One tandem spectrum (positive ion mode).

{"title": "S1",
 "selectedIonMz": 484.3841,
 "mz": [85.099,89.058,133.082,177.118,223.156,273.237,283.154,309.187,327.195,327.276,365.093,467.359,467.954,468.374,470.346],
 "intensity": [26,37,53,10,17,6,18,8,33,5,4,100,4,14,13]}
Fragments with one fitting formula: 89.058 C4H9O2+, 85.099 C6H13+.
